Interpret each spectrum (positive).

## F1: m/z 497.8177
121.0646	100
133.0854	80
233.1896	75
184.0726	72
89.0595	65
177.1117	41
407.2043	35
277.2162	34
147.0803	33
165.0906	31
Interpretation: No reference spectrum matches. Formula: undetermined. By mass alone: 121.0646 C8H9O+, 89.0595 C4H9O2+. Possible markers: 89.0595 (polyethylene glycol unit). RT = 393 s

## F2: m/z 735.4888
277.2156	100	C18H29O2+
133.0854	89
233.1894	81	C16H25O+
89.0597	45	C4H9O2+
177.1116	37	C8H17O4+
165.0904	25	C10H13O2+
121.0643	21	C8H9O+
147.0799	21	C10H11O+
278.2192	21
234.1929	14
Interpretation: [M+H]+ of C38H70O13; a weak lead is CCCCCCCCc1ccc(OCCOCCOCCOCCOCCOCCOCCOCCOCCOCCOCCOCCO)cc1 or something close to it. RT = 395 s.
Possible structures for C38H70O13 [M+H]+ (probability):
CC(C)(C)CC(C)(C)c1ccc(OCCOCCOCCOCCOCCOCCOCCOCCOCCOCCOCCOCCO)cc1: 30%
CCCCCCCCc1ccc(OCCOCCOCCOCCOCCOCCOCCOCCOCCOCCOCCOCCO)cc1: 16%
none of these: 54%

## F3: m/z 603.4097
233.1894	100	C16H25O+
277.2155	92	C18H29O2+
133.0853	68
89.0597	44	C4H9O2+
121.0643	38	C8H9O+
165.0903	34	C10H13O2+
147.0798	27	C10H11O+
177.1120	23	C8H17O4+
278.2190	19
234.1927	18
Interpretation: Tentatively Igepal CA, CC(C)(C)CC(C)(C)c1ccc(OCCOCCOCCOCCOCCOCCOCCOCCOCCO)cc1 (C32H58O10, [M+H]+). Likely class: Benzene and substituted derivatives. RT = 397 s.
Possible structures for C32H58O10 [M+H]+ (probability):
Igepal CA, CC(C)(C)CC(C)(C)c1ccc(OCCOCCOCCOCCOCCOCCOCCOCCOCCO)cc1: 55%
none of these: 45%

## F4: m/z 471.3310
233.1894	100	C16H25O+
121.0643	93	C8H9O+
165.0904	56	C10H13O2+
277.2153	55	C18H29O2+ (C8H18O5 lost)
133.0854	38
89.0597	38
147.0800	34	C10H11O+
234.1928	17
209.1162	14	C12H17O3+
278.2189	12
Interpretation: Tentatively CC(C)(C)CC(C)(C)c1ccc(OCCOCCOCCOCCOCCOCCO)cc1 (C26H46O7, [M+H]+). Likely class: Benzene and substituted derivatives. RT = 398 s.
Possible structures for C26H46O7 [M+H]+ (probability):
CC(C)(C)CC(C)(C)c1ccc(OCCOCCOCCOCCOCCOCCO)cc1: 64%
none of these: 36%

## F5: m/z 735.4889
277.2156	100	C18H29O2+
133.0854	90
233.1893	80	C16H25O+
89.0597	45	C4H9O2+
177.1115	36	C8H17O4+
165.0902	25	C10H13O2+
121.0642	21	C8H9O+
147.0799	21	C10H11O+
278.2191	21
234.1927	15
Interpretation: [M+H]+ of C38H70O13; a weak lead is CCCCCCCCc1ccc(OCCOCCOCCOCCOCCOCCOCCOCCOCCOCCOCCOCCO)cc1 or something close to it. RT = 398 s.
Possible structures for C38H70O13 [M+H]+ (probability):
CC(C)(C)CC(C)(C)c1ccc(OCCOCCOCCOCCOCCOCCOCCOCCOCCOCCOCCOCCO)cc1: 30%
CCCCCCCCc1ccc(OCCOCCOCCOCCOCCOCCOCCOCCOCCOCCOCCOCCO)cc1: 16%
none of these: 54%

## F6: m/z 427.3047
121.0642	100	C8H9O+
233.1894	63	C16H25O+ from *CCOc1ccc(C(C)(C)CC(C)(C)C)cc1
165.0903	50	C10H13O2+
133.0855	27
89.0597	27
147.0798	27	C10H11O+
277.2153	25	C18H29O2+ from *CCOCCOc1ccc(C(C)(C)CC(C)(C)C)cc1
315.1792	13	C16H27O6+ from *c1ccc(OCCOCCOCCOCCOCCO)cc1
234.1926	12
209.1166	10	C12H17O3+
Interpretation: [M+H]+ of C24H42O6, probably CC(C)(C)CC(C)(C)c1ccc(OCCOCCOCCOCCOCCO)cc1. Likely class: Benzene and substituted derivatives. RT = 399 s.
Possible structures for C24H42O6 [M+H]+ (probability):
CC(C)(C)CC(C)(C)c1ccc(OCCOCCOCCOCCOCCO)cc1: 72%
CCCCCC(C)(C)c1ccc(OCCOCCOCCOCCOCCO)cc1: 3%
none of these: 25%

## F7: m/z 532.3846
277.2155	100	C18H29O2+ from *CCOCCOc1ccc(C(C)(C)CC(C)(C)C)cc1
233.1895	97	C16H25O+ from *CCOc1ccc(C(C)(C)CC(C)(C)C)cc1
133.0854	82
165.0904	63	C10H13O2+
121.0643	57	C8H9O+
89.0597	46
403.2321	41	C20H35O8+ from *c1ccc(OCCOCCOCCOCCOCCOCCOCCO)cc1
177.1121	31
147.0798	30	C10H11O+
515.3572	27	C28H51O8+ (NH3 lost)
Interpretation: [M+NH4]+ of C28H50O8, probably CC(C)(C)CC(C)(C)c1ccc(OCCOCCOCCOCCOCCOCCOCCO)cc1. Likely class: Benzene and substituted derivatives. RT = 404 s.
Possible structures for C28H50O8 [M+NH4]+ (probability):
CC(C)(C)CC(C)(C)c1ccc(OCCOCCOCCOCCOCCOCCOCCO)cc1: 76%
none of these: 24%

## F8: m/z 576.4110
277.2158	100	C18H29O2+
133.0854	82
233.1896	78	C16H25O+
165.0906	43	C10H13O2+
89.0598	41	C4H9O2+
121.0644	36	C8H9O+
177.1119	33	C8H17O4+
559.3833	30	C30H55O9+ (NH3 lost)
447.2580	23	C22H39O9+ (C8H19N lost)
147.0801	23	C10H11O+
Interpretation: Tentatively Anapoe-X-114, CC(C)(C)CC(C)(C)c1ccc(OCCOCCOCCOCCOCCOCCOCCOCCO)cc1 (C30H54O9, [M+NH4]+). Likely class: Benzene and substituted derivatives. RT = 404 s.
Possible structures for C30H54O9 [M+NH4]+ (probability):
Anapoe-X-114, CC(C)(C)CC(C)(C)c1ccc(OCCOCCOCCOCCOCCOCCOCCOCCO)cc1: 59%
none of these: 41%

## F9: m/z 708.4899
133.0856	100
277.2151	89	C18H29O2+
708.4885	55	C36H70NO12+ (precursor)
89.0600	55	C4H9O2+
177.1122	49	C8H17O4+
233.1896	43	C16H25O+
691.4612	39	C36H67O12+ (NH3 lost)
121.0643	29	C8H9O+
165.0897	27	C10H13O2+
278.2204	23
Interpretation: Tentatively Octoxynol-11, CC(C)(C)CC(C)(C)c1ccc(OCCOCCOCCOCCOCCOCCOCCOCCOCCOCCOCCO)cc1 (C36H66O12, [M+NH4]+). RT = 408 s.
Possible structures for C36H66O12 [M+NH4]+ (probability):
Octoxynol-11, CC(C)(C)CC(C)(C)c1ccc(OCCOCCOCCOCCOCCOCCOCCOCCOCCOCCOCCO)cc1: 56%
CCCCCCCCc1ccc(OCCOCCOCCOCCOCCOCCOCCOCCOCCOCCOCCO)cc1: 8%
none of these: 36%

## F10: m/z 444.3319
121.0646	100	C8H9O+
165.0905	60	C10H13O2+
315.1788	56	C16H27O6+ (C8H19N lost)
133.0861	34
233.1895	34	C16H25O+
89.0593	28
147.0802	19	C10H11O+
209.1180	18
277.2166	15
177.1158	12
Interpretation: Tentatively CC(C)(C)CC(C)(C)c1ccc(OCCOCCOCCOCCOCCO)cc1 (C24H42O6, [M+NH4]+). Likely class: Benzene and substituted derivatives. RT = 409 s.
Possible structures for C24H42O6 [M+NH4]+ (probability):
CC(C)(C)CC(C)(C)c1ccc(OCCOCCOCCOCCOCCO)cc1: 67%
CCCCCC(C)(C)c1ccc(OCCOCCOCCOCCOCCO)cc1: 4%
none of these: 29%

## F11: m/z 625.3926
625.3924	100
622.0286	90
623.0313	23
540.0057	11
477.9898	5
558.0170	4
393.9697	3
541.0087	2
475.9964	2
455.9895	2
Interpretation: Ion formula C32H58NaO10+; adduct and structure open. Another ion of the same compound would help confirm this. Much of the strong signal is not assigned to this ion. RT = 410 s

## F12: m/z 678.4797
291.2325	100
133.0851	97
247.2054	93	C17H27O+
177.1121	55	C8H17O4+
678.4788	53	C35H68NO11+ (precursor)
89.0601	49	C4H9O2+
661.4517	36	C35H65O11+ (NH3 lost)
165.0911	30	C10H13O2+
121.0647	23	C8H9O+
292.2352	22
Interpretation: Tentative composition C35H68NO11+. RT = 414 s

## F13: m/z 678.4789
133.0853	100
291.2313	85	C19H31O2+
247.2055	54	C17H27O+
89.0594	50	C4H9O2+
177.1126	43	C8H17O4+
678.4757	41	C35H68NO11+ (precursor)
661.4499	29	C35H65O11+ (NH3 lost)
121.0644	29	C8H9O+
165.0901	29	C10H13O2+
292.2347	23
Interpretation: [M+NH4]+ of C35H64O11; a weak lead is CCCCCCCCCc1ccc(OCCOCCOCCOCCOCCOCCOCCOCCOCCOCCO)cc1 or something close to it. RT = 421 s.
Possible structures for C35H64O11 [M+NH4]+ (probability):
CCCCCCCCCc1ccc(OCCOCCOCCOCCOCCOCCOCCOCCOCCOCCO)cc1: 27%
CCCCCCC(C)(C)c1ccc(OCCOCCOCCOCCOCCOCCOCCOCCOCCOCCO)cc1: 16%
CC(C)CC(C)CC(C)c1ccc(OCCOCCOCCOCCOCCOCCOCCOCCOCCOCCO)cc1: 4%
none of these: 53%

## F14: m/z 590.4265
291.2319	100	C19H31O2+
133.0857	98
247.2046	77	C17H27O+
165.0917	62
89.0599	51
177.1124	37
121.0639	34	C8H9O+
573.4010	33
209.1153	31
147.0807	24	C10H11O+
Interpretation: [M+NH4]+ of C31H56O9; a weak lead is CCCCCCCCCc1ccc(OCCOCCOCCOCCOCCOCCOCCOCCO)cc1 or something close to it. Likely class: Benzene and substituted derivatives. RT = 422 s.
Possible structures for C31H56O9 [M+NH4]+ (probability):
CCCCCCC(C)(C)c1ccc(OCCOCCOCCOCCOCCOCCOCCOCCO)cc1: 19%
CCCCCCCCCc1ccc(OCCOCCOCCOCCOCCOCCOCCOCCO)cc1: 19%
none of these: 62%

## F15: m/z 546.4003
133.0860	100
291.2314	91	C19H31O2+
121.0648	82	C8H9O+
247.2062	64
177.1116	58
165.0900	46	C10H13O2+
292.2367	33
135.0810	29	C9H11O+
89.0591	28
403.2350	23
Interpretation: [M+NH4]+ of C29H52O8; a weak lead is CCCCCCCCCc1ccc(OCCOCCOCCOCCOCCOCCOCCO)cc1 or something close to it. Likely class: Benzene and substituted derivatives. RT = 426 s.
Possible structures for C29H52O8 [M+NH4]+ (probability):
CCCCCCCCCc1ccc(OCCOCCOCCOCCOCCOCCOCCO)cc1: 21%
CCCCCCC(C)(C)c1ccc(OCCOCCOCCOCCOCCOCCOCCO)cc1: 18%
none of these: 61%

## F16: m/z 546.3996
133.0863	100
247.2032	72
121.0650	38	C8H9O+
291.2310	37	C19H31O2+
165.0900	35	C10H13O2+
345.2350	33
149.0968	33
89.0595	32
117.0545	27	C5H9O3+
209.1161	25	C12H17O3+
Interpretation: Tentative composition C29H56NO8+. A better scan would help confirm this. RT = 427 s.
Possible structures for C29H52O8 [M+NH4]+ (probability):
CCCCCCCCCc1ccc(OCCOCCOCCOCCOCCOCCOCCO)cc1: 23%
none of these: 77%

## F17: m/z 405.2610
405.2613	100	C22H38NaO5+ (precursor)
129.0183	12	C5H5O4+
185.0786	9	C7H14NaO4+
403.2430	6
138.9990	4	C4H4NaO4+
Interpretation: Tentative composition C22H38NaO5+. A better scan would help confirm this. RT = 442 s.
Possible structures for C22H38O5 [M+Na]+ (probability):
misoprostol, CCCCC(C)(O)CC=CC1C(O)CC(=O)C1CCCCCCC(=O)OC: 17%
4-(12-hydroxyoctadec-9-enoxy)-4-oxobut-2-enoic acid, CCCCCCC(O)CC=CCCCCCCCCOC(=O)C=CC(=O)O: 3%
none of these: 80%

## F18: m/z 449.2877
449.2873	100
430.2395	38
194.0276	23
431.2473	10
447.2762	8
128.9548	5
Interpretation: Tentative composition C24H42NaO6+. Another ion of the same compound would help confirm this. RT = 444 s

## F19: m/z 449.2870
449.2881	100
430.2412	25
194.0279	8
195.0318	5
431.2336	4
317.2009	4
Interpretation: Ion formula C24H42NaO6+; adduct and structure open. Another ion of the same compound would help confirm this. RT = 447 s

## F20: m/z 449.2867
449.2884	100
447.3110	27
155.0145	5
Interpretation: Tentative composition C24H42NaO6+. Another ion of the same compound would help confirm this. RT = 457 s

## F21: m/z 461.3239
461.3247	100	C26H46NaO5+ (precursor)
357.2793	21	C24H37O2+ (C2H9NaO3 lost)
405.2628	13
375.2155	10
171.0614	9	C6H12NaO4+
161.1314	8	C12H17+
215.1779	7
341.3031	7	C21H41O3+ (C5H5NaO2 lost)
404.2499	6
95.0843	5	C7H11+
Interpretation: C26H46NaO5+; most likely C26H46O5 as [M+Na]+. No structure assigned. Likely class: Benzene and substituted derivatives. A better scan would help confirm this. RT = 460 s

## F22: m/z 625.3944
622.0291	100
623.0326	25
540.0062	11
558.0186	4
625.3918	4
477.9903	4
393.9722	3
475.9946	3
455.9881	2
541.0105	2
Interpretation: Tentative composition C34H57O10+. The call may need more than this one scan. Much of the strong signal is not assigned to this ion. RT = 493 s

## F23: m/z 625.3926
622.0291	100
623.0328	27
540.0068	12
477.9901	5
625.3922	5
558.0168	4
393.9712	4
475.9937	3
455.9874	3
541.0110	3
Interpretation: Ion formula C32H58NaO10+; adduct and structure open. Another ion of the same compound would help confirm this. Much of the strong signal is not assigned to this ion. RT = 498 s

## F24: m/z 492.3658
492.3657	100	C27H51NNaO5+ (precursor)
292.1865	62	C15H27NNaO3+
293.1917	16
421.3289	13
112.0370	7	C3H7NNaO2+
Interpretation: C27H51NNaO5+; most likely C27H51NO5 as [M+Na]+. No structure assigned. Likely class: Carboxylic acids and derivatives. RT = 512 s

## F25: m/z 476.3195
458.3093	100	C28H44NO2S+ (H2O lost)
459.3126	43
194.0233	12
363.1734	10
251.0440	8
307.1136	8
195.0286	8
184.8900	7
460.3126	6
128.9522	5
Interpretation: Tentative composition C28H46NO3S+. RT = 518 s

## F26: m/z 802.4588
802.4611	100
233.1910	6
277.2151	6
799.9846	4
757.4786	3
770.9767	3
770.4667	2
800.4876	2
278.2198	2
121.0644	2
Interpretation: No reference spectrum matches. Formula: undetermined. By mass alone: 121.0644 C8H9O+. RT = 527 s

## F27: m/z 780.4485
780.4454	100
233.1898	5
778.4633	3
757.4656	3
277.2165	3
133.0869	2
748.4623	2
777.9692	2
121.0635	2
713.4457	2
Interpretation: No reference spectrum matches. Formula: undetermined. RT = 528 s

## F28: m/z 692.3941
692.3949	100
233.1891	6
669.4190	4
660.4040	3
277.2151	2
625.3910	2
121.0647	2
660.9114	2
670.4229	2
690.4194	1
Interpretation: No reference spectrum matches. Formula: undetermined. By mass alone: 121.0647 C8H9O+. RT = 534 s

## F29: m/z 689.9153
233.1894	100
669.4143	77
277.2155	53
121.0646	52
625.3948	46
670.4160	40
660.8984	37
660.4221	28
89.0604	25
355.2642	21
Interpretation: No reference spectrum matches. Formula: undetermined. By mass alone: 121.0646 C8H9O+. RT = 537 s

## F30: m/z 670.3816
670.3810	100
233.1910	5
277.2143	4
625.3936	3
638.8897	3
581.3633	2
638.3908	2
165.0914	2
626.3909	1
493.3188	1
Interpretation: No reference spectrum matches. Formula: undetermined. Mass differences fit CO2 to 626.3909. RT = 538 s

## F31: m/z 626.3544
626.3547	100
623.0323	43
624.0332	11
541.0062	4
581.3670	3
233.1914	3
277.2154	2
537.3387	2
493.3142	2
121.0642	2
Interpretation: Tentative composition C32H52NO11+. A better scan would help confirm this. RT = 541 s

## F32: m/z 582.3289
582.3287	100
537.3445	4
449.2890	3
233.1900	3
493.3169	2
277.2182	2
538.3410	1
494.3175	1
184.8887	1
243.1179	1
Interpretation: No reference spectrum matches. Formula: undetermined. RT = 545 s

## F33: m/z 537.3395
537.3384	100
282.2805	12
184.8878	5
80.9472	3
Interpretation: Tentative composition C28H50NaO8+. Another ion of the same compound would help confirm this. RT = 551 s

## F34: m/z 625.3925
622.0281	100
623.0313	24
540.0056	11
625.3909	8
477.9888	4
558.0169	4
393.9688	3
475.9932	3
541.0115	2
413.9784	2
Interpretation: Tentative composition C32H58NaO10+. Another ion of the same compound would help confirm this. Much of the strong signal is not assigned to this ion. RT = 553 s

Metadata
Species: Homo sapiens
Mass spectrometer: maXis
Preparation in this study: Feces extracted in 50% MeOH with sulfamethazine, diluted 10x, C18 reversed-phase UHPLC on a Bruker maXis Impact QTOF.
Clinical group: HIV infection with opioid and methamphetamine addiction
Treatment: with buffer
Method: C18 RP-UHPLC, Bruker maXis Impact
Extract: 50% methanol
Material: feces
Data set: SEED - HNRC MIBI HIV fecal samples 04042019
Tags: CMI, SEED, HIV, fecal, Human
